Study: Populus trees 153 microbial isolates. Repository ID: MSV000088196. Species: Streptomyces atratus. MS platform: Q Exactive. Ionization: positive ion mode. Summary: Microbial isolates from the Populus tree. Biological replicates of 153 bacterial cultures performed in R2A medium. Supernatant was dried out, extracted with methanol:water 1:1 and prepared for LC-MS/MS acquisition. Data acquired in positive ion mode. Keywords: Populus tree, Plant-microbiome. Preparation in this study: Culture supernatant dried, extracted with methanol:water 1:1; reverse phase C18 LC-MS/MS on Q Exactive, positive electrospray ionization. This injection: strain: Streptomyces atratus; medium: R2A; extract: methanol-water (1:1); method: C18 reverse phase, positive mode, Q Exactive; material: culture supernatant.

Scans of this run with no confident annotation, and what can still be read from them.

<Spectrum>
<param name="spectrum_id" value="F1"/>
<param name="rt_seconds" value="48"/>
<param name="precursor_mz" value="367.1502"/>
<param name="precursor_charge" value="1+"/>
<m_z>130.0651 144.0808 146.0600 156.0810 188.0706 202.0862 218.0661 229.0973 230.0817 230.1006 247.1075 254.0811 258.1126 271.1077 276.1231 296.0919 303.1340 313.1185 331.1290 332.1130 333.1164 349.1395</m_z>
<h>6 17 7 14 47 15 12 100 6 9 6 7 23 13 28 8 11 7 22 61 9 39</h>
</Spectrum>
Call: [M+H]+ of C17H22N2O7; probably 1-beta-D-Glucopyranosyl-L-tryptophan, NC(Cc1cn(C2OC(CO)C(O)C(O)C2O)c2ccccc12)C(=O)O or a near isomer. Confidence 0.84.
Fragment ions: 349.1395 = C17H21N2O6+ (loss of H2O); 332.1130 = C17H18NO6+ (loss of H2O + NH3); 331.1290 = C17H19N2O5+ (loss of 2 H2O); 313.1185 = C17H17N2O4+ (loss of 3 H2O); 303.1340 = C16H19N2O4+ (loss of CH2O2 + H2O); 296.0919 = C17H14NO4+ (loss of H9NO3); 276.1231 = C15H18NO4+ (loss of C2H5NO3); 271.1077 = C15H15N2O3+ (loss of C2H8O4); 258.1126 = C15H16NO3+; 254.0811 = C15H12NO3+; 247.1075 = C13H15N2O3+; 230.0817 = C13H12NO3+; 229.0973 = C13H13N2O2+; 218.0661 = C8H12NO6+; 202.0862 = C12H12NO2+; 188.0706 = C11H10NO2+; 156.0810 = C11H10N+; 146.0600 = C9H8NO+; 144.0808 = C10H10N+; 130.0651 = C9H8N+
Ranked candidates for C17H22N2O7 [M+H]+: Tryptophan 2-C-mannoside, NC(Cc1c(C2OC(CO)C(O)C(O)C2O)[nH]c2ccccc12)C(=O)O (0.30); 1-beta-D-Glucopyranosyl-L-tryptophan, NC(Cc1cn(C2OC(CO)C(O)C(O)C2O)c2ccccc12)C(=O)O (0.22); O=C(O)C1Cc2c([nH]c3ccccc23)C(C(O)C(O)C(O)C(O)CO)N1 (0.03); none of these (0.45)

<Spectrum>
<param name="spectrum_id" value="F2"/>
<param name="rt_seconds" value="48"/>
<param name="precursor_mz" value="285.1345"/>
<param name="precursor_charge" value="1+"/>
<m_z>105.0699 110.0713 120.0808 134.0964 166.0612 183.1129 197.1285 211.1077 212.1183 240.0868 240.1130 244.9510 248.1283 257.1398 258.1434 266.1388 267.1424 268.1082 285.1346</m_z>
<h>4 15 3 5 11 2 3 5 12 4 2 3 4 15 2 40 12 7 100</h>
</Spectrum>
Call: Tentative composition C15H17N4O2+. Confidence 0.70.
Fragment ions: 285.1346 = C15H17N4O2+ precursor; 268.1082 = C15H14N3O2+ (loss of NH3); 257.1398 = C14H17N4O+ (loss of CO); 240.1130 = C14H14N3O+ (loss of CH3NO); 212.1183 = C13H14N3+ (loss of C2H3NO2); 166.0612 = C7H8N3O2+; 134.0964 = C9H12N+; 120.0808 = C8H10N+; 110.0713 = C5H8N3+; 105.0699 = C8H9+
Ranked candidates for C15H16N4O2 [M+H]+: CYCLO(-HIS-PHE), O=C1NC(Cc2cnc[nH]2)C(=O)NC1Cc1ccccc1 (0.34); none of these (0.66)

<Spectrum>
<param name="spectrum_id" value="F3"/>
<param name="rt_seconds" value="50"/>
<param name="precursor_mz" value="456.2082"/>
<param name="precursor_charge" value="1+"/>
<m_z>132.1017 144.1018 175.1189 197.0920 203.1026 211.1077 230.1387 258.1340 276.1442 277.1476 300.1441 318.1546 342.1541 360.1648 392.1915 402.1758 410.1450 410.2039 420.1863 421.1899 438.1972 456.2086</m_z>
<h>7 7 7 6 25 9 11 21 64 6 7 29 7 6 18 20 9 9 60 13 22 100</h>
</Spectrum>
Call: Likely formula C18H33NO12 ([M+H]+, ion C18H34NO12+). A better scan would help confirm this. Confidence 0.91.
Fragment ions: 456.2086 = C18H34NO12+ precursor; 438.1972 = C18H32NO11+ (loss of H2O); 420.1863 = C18H30NO10+ (loss of 2 H2O); 410.2039 = C17H32NO10+ (loss of CH2O2); 402.1758 = C18H28NO9+ (loss of 3 H2O); 392.1915 = C17H30NO9+ (loss of CH2O2 + H2O); 360.1648 = C16H26NO8+ (loss of C2H8O4); 342.1541 = C16H24NO7+; 318.1546 = C14H24NO7+; 276.1442 = C12H22NO6+; 258.1340 = C12H20NO5+; 230.1387 = C11H20NO4+; 144.1018 = C7H14NO2+; 132.1017 = C6H14NO2+

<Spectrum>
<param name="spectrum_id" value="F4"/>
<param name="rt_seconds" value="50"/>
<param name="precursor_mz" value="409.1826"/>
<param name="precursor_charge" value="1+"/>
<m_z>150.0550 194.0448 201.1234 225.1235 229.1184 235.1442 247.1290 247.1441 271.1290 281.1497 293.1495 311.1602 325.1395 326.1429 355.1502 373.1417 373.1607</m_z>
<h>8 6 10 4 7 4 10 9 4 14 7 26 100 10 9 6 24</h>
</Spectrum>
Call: Likely formula C16H28N2O10 ([M+H]+, ion C16H29N2O10+). Confidence 0.75.
Fragment ions: 373.1607 = C16H25N2O8+ (loss of 2 H2O); 355.1502 = C16H23N2O7+ (loss of 3 H2O); 325.1395 = C15H21N2O6+ (loss of CH8O4); 311.1602 = C15H23N2O5+ (loss of CH6O5); 293.1495 = C15H21N2O4+; 281.1497 = C14H21N2O4+; 271.1290 = C12H19N2O5+; 247.1441 = C14H19N2O2+; 247.1290 = C10H19N2O5+; 235.1442 = C13H19N2O2+; 229.1184 = C10H17N2O4+; 225.1235 = C11H17N2O3+; 201.1234 = C9H17N2O3+; 194.0448 = C9H8NO4+; 150.0550 = C8H8NO2+

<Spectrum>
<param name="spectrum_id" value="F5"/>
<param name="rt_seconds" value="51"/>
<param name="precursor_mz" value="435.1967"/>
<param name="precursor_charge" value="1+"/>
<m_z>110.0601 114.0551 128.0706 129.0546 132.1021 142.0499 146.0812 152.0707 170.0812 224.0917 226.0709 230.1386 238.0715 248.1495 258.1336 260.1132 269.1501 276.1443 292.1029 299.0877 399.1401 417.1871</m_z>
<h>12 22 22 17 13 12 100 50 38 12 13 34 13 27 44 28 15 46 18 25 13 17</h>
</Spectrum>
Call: Likely formula C18H30N2O10 ([M+H]+, ion C18H31N2O10+). A better scan would help confirm this. Confidence 0.77.
Fragment ions: 417.1871 = C18H29N2O9+ (loss of H2O); 292.1029 = C11H18NO8+; 276.1443 = C12H22NO6+; 269.1501 = C13H21N2O4+; 260.1132 = C11H18NO6+; 258.1336 = C12H20NO5+; 248.1495 = C11H22NO5+; 238.0715 = C11H12NO5+; 230.1386 = C11H20NO4+; 226.0709 = C10H12NO5+; 224.0917 = C11H14NO4+; 170.0812 = C8H12NO3+; 152.0707 = C8H10NO2+; 146.0812 = C6H12NO3+; 142.0499 = C6H8NO3+; 132.1021 = C6H14NO2+; 129.0546 = C6H9O3+; 128.0706 = C6H10NO2+; 114.0551 = C5H8NO2+; 110.0601 = C6H8NO+

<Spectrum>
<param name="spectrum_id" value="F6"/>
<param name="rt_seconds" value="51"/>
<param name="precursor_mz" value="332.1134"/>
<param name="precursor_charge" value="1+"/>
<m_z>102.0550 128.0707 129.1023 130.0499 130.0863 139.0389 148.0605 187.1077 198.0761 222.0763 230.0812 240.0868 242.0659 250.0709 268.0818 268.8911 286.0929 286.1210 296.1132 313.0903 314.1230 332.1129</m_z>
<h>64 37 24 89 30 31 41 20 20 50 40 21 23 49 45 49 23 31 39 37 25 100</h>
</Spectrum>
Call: Tentative composition C17H18NO6+. This ion alone may not settle the call. Confidence 0.72.
Fragment ions: 332.1129 = C17H18NO6+ precursor; 268.0818 = C12H14NO6+ (loss of C5H4); 250.0709 = C12H12NO5+ (loss of C5H6O); 242.0659 = C10H12NO6+ (loss of C7H6); 240.0868 = C11H14NO5+ (loss of C6H4O); 230.0812 = C13H12NO3+; 222.0763 = C11H12NO4+; 198.0761 = C9H12NO4+; 148.0605 = C5H10NO4+; 139.0389 = C7H7O3+; 130.0863 = C6H12NO2+; 130.0499 = C5H8NO3+; 128.0707 = C6H10NO2+; 102.0550 = C4H8NO2+

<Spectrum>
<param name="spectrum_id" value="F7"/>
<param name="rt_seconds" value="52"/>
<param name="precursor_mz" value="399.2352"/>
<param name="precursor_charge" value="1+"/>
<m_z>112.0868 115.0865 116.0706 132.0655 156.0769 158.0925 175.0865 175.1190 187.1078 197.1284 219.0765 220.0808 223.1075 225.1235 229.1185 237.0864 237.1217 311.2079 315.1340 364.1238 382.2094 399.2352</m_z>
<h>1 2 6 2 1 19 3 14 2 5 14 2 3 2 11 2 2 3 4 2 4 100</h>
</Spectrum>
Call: [M+H]+ of C17H30N6O5; a weak lead is CC(C)CC(NC(=O)C1CCC(=O)N1)C(=O)NC(CCCN=C(N)N)C(=O)O or something close to it. Confidence 0.51.
Fragment ions: 399.2352 = C17H31N6O5+ precursor; 382.2094 = C17H28N5O5+ (loss of NH3); 311.2079 = C15H27N4O3+ (loss of C2H4N2O2); 237.1217 = C10H15N5O2+•; 237.0864 = C11H13N2O4+; 229.1185 = C10H17N2O4+; 225.1235 = C11H17N2O3+; 223.1075 = C11H15N2O3+; 219.0765 = C11H11N2O3+; 197.1284 = C10H17N2O2+; 187.1078 = C8H15N2O3+; 175.1190 = C6H15N4O2+; 175.0865 = C10H11N2O+; 158.0925 = C6H12N3O2+; 156.0769 = C6H10N3O2+; 132.0655 = C5H10NO3+; 116.0706 = C5H10NO2+; 115.0865 = C5H11N2O+; 112.0868 = C5H10N3+
Ranked candidates for C17H30N6O5 [M+H]+: CC(C)CC(NC(=O)C1CCC(=O)N1)C(=O)NC(CCCN=C(N)N)C(=O)O (0.14); none of these (0.86)

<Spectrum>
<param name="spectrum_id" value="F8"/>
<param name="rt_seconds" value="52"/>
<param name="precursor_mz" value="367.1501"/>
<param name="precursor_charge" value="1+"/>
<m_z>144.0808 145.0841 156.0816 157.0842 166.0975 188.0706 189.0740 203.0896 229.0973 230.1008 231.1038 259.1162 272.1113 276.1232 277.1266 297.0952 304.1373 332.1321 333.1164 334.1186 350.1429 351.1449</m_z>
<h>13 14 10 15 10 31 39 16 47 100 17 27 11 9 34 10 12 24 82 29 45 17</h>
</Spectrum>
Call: Tentative composition C17H23N2O7+. This ion alone may not settle the call.

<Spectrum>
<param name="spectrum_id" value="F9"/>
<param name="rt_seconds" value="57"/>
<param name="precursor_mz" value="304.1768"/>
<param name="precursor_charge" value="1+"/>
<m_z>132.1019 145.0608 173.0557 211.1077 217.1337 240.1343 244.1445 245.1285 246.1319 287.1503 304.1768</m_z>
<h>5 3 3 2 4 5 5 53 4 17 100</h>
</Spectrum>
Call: [M+H]+ of C15H21N5O2; a weak lead is N=C(N)NCCCC1NC(=O)C(Cc2ccccc2)NC1=O or something close to it. Likely class: Carboxylic acids and derivatives. Confidence 0.62.
Fragment ions: 304.1768 = C15H22N5O2+ precursor; 287.1503 = C15H19N4O2+ (loss of NH3); 245.1285 = C14H17N2O2+ (loss of CH5N3); 244.1445 = C14H18N3O+ (loss of CH4N2O); 217.1337 = C13H17N2O+ (loss of C2H5N3O); 132.1019 = C6H14NO2+
Ranked candidates for C15H21N5O2 [M+H]+: N=C(N)NCCCC1NC(=O)C(Cc2ccccc2)NC1=O (0.62); none of these (0.38)

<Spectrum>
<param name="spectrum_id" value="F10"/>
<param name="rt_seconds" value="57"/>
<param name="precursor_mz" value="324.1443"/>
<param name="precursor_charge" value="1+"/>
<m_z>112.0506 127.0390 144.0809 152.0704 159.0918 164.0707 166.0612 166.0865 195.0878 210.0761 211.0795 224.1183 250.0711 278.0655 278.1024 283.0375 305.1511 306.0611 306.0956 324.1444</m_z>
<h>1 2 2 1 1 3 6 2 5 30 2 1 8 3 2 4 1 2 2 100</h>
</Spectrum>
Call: Low-mass fragments fit 144.0809 C10H10N+, 127.0390 C6H7O3+. No confident formula. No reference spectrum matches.

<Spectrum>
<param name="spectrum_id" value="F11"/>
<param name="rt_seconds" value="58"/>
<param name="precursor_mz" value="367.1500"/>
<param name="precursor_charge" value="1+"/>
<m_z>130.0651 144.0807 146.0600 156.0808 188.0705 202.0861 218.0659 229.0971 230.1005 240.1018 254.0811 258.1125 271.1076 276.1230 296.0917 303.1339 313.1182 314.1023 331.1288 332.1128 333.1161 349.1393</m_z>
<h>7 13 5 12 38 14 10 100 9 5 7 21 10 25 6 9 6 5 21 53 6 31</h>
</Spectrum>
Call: [M+H]+ of C17H22N2O7; probably 1-beta-D-Glucopyranosyl-L-tryptophan, NC(Cc1cn(C2OC(CO)C(O)C(O)C2O)c2ccccc12)C(=O)O or a near isomer. Confidence 0.84.
Fragment ions: 349.1393 = C17H21N2O6+ (loss of H2O); 332.1128 = C17H18NO6+ (loss of H2O + NH3); 331.1288 = C17H19N2O5+ (loss of 2 H2O); 314.1023 = C17H16NO5+ (loss of 2 H2O + NH3); 313.1182 = C17H17N2O4+ (loss of 3 H2O); 303.1339 = C16H19N2O4+ (loss of CH2O2 + H2O); 296.0917 = C17H14NO4+ (loss of H9NO3); 276.1230 = C15H18NO4+ (loss of C2H5NO3); 271.1076 = C15H15N2O3+ (loss of C2H8O4); 258.1125 = C15H16NO3+; 254.0811 = C15H12NO3+; 240.1018 = C15H14NO2+; 229.0971 = C13H13N2O2+; 218.0659 = C8H12NO6+; 202.0861 = C12H12NO2+; 188.0705 = C11H10NO2+; 156.0808 = C11H10N+; 146.0600 = C9H8NO+; 144.0807 = C10H10N+; 130.0651 = C9H8N+
Ranked candidates for C17H22N2O7 [M+H]+: Tryptophan 2-C-mannoside, NC(Cc1c(C2OC(CO)C(O)C(O)C2O)[nH]c2ccccc12)C(=O)O (0.30); 1-beta-D-Glucopyranosyl-L-tryptophan, NC(Cc1cn(C2OC(CO)C(O)C(O)C2O)c2ccccc12)C(=O)O (0.22); O=C(O)C1Cc2c([nH]c3ccccc23)C(C(O)C(O)C(O)C(O)CO)N1 (0.03); none of these (0.45)

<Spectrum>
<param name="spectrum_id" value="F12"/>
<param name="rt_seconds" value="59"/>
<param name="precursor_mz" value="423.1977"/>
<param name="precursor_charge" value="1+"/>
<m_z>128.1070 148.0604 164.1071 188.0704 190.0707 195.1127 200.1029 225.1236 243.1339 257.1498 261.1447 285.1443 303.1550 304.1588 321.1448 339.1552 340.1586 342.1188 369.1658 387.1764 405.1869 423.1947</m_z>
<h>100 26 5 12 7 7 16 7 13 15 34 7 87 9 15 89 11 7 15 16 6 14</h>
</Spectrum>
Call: [M+H]+ of C17H30N2O10; a weak lead is N-Fructosyl isoleucylglutamate, CCC(C)C(NCC1(O)OCC(O)C(O)C1O)C(=O)NC(CCC(=O)O)C(=O)O or something close to it. Confidence 0.51.
Fragment ions: 423.1947 = C17H31N2O10+ precursor; 405.1869 = C17H29N2O9+ (loss of H2O); 387.1764 = C17H27N2O8+ (loss of 2 H2O); 369.1658 = C17H25N2O7+ (loss of 3 H2O); 342.1188 = C15H20NO8+ (loss of C2H11NO2); 339.1552 = C16H23N2O6+ (loss of CH8O4); 321.1448 = C16H21N2O5+; 303.1550 = C13H23N2O6+; 285.1443 = C13H21N2O5+; 261.1447 = C11H21N2O5+; 257.1498 = C12H21N2O4+; 243.1339 = C11H19N2O4+; 225.1236 = C11H17N2O3+; 195.1127 = C10H15N2O2+; 190.0707 = C7H12NO5+; 188.0704 = C11H10NO2+; 164.1071 = C10H14NO+; 148.0604 = C5H10NO4+; 128.1070 = C7H14NO+

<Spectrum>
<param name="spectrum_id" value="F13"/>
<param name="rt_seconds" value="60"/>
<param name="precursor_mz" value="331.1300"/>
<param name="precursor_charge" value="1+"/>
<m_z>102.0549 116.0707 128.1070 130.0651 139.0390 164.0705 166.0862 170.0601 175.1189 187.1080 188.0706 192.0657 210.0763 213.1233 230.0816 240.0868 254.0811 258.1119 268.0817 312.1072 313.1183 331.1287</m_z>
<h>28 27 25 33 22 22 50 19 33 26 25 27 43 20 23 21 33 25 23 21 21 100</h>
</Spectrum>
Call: Tentative composition C17H19N2O5+. This ion alone may not settle the call. Confidence 0.62.
Fragment ions: 331.1287 = C17H19N2O5+ precursor; 313.1183 = C17H17N2O4+ (loss of H2O); 258.1119 = C15H16NO3+ (loss of C2H3NO2); 254.0811 = C15H12NO3+ (loss of C2H7NO2); 240.0868 = C11H14NO5+ (loss of C6H5N); 230.0816 = C13H12NO3+; 210.0763 = C10H12NO4+; 192.0657 = C10H10NO3+; 188.0706 = C11H10NO2+; 170.0601 = C11H8NO+; 166.0862 = C9H12NO2+; 164.0705 = C9H10NO2+; 139.0390 = C7H7O3+; 130.0651 = C9H8N+; 128.1070 = C7H14NO+; 116.0707 = C5H10NO2+; 102.0549 = C4H8NO2+

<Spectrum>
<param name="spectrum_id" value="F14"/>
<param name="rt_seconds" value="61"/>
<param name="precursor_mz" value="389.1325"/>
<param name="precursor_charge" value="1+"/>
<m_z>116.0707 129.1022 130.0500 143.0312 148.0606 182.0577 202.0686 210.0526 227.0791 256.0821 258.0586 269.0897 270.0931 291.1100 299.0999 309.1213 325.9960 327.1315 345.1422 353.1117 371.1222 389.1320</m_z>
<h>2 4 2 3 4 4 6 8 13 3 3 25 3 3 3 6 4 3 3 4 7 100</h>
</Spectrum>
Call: Likely formula C17H22N2O7 ([M+Na]+, ion C17H22N2NaO7+). Confidence 0.89.
Fragment ions: 389.1320 = C17H22N2NaO7+ precursor; 371.1222 = C17H20N2NaO6+ (loss of H2O); 345.1422 = C16H22N2NaO5+ (loss of CO2); 327.1315 = C16H20N2NaO4+ (loss of CH2O3); 309.1213 = C16H18N2NaO3+ (loss of CH4O4); 299.0999 = C14H16N2NaO4+ (loss of C3H6O3); 269.0897 = C13H14N2NaO3+; 258.0586 = C8H13NNaO7+; 256.0821 = C11H14NO6+; 227.0791 = C11H12N2NaO2+; 210.0526 = C11H9NNaO2+; 202.0686 = C6H13NNaO5+; 182.0577 = C10H9NNaO+; 148.0606 = C5H10NO4+; 143.0312 = C4H8NaO4+; 130.0500 = C5H8NO3+; 129.1022 = C6H13N2O+; 116.0707 = C5H10NO2+
Ranked candidates for C17H22N2O7 [M+Na]+: O=CC(NC(Cc1c[nH]c2ccccc12)C(=O)O)C(O)C(O)C(O)CO (in silico) (0.07); O=C(O)C(CC1=C2C=CC=CC2N=C1)NCC1(O)OCC(O)C(O)C1O (0.06); none of these (0.87)

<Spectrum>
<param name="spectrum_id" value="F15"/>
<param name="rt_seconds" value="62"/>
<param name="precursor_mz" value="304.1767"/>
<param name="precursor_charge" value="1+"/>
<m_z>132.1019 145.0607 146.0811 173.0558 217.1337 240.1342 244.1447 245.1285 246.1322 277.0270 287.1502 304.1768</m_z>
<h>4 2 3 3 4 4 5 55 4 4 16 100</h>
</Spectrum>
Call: [M+H]+ of C15H21N5O2; a weak lead is N=C(N)NCCCC1NC(=O)C(Cc2ccccc2)NC1=O or something close to it. Likely class: Carboxylic acids and derivatives. Confidence 0.63.
Fragment ions: 304.1768 = C15H22N5O2+ precursor; 287.1502 = C15H19N4O2+ (loss of NH3); 245.1285 = C14H17N2O2+ (loss of CH5N3); 244.1447 = C14H18N3O+ (loss of CH4N2O); 217.1337 = C13H17N2O+ (loss of C2H5N3O); 132.1019 = C6H14NO2+
Ranked candidates for C15H21N5O2 [M+H]+: N=C(N)NCCCC1NC(=O)C(Cc2ccccc2)NC1=O (0.63); none of these (0.37)
